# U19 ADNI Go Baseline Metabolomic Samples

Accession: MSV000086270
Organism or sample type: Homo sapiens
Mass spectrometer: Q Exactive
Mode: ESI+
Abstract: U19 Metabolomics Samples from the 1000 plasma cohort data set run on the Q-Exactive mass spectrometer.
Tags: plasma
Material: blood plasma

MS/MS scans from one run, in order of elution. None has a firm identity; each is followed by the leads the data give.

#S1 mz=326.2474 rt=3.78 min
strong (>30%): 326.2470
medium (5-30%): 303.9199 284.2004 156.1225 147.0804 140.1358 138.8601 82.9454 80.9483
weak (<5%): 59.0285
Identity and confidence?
Tentative composition C22H32NO+.

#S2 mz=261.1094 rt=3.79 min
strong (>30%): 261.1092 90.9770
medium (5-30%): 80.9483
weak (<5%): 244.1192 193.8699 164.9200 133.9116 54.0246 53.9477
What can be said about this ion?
The ion is C13H18NaO4+. Another ion of the same compound would help confirm this.

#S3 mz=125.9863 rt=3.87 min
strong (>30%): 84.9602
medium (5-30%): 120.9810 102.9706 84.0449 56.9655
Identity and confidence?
Likely calcium adduct ion: CaC3H4NO2+. Confidence 0.65.

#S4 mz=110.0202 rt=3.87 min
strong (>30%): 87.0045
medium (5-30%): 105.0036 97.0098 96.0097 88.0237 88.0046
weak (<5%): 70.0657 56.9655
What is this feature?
Likely magnesium adduct ion: MgC2H4N3O+. This scan alone may not settle the call. Confidence 0.89.

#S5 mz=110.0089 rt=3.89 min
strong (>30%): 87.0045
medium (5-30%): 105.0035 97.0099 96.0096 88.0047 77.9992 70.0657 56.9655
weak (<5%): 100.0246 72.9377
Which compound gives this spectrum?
Likely magnesium adduct ion: MgC3H4NO2+. Confidence 0.94.

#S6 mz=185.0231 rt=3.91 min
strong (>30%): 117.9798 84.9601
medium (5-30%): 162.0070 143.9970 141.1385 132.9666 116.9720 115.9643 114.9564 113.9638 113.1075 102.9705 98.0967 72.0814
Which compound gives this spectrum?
Likely inorganic or metal-containing ion. Confidence 0.80.

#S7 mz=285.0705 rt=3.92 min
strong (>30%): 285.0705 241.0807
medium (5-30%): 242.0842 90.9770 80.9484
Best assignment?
Likely inorganic or metal-containing ion. This scan alone may not settle the call. Confidence 0.78.

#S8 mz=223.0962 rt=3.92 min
strong (>30%): 181.0856 [C10H13O3+ loss of C2H2O]
medium (5-30%): 182.0890 159.9690 141.9584 113.9638
Identity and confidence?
C12H15O4+; most likely C12H14O4 as [M+H]+. No structure assigned. Confidence 0.87.
Candidates, with the chance of each: CMPF, CCCc1oc(CCC(=O)O)c(C(=O)O)c1C as [M+H-H2O]+ (0.10); (5-hydroxy-4-methoxy-2-prop-1-enylphenyl) acetate, CC=Cc1cc(OC)c(O)cc1OC(C)=O as [M+H]+ (0.05); 6-hydroxy-7-methoxy-4,4-dimethyl-3H-chromen-2-one, COc1cc2c(cc1O)C(C)(C)CC(=O)O2 as [M+H]+ (0.03); 5,7-dimethoxy-4-methyl-3,4-dihydrochromen-2-one, COc1cc(OC)c2c(c1)OC(=O)CC2C as [M+H]+ (0.03); none of these (0.79)
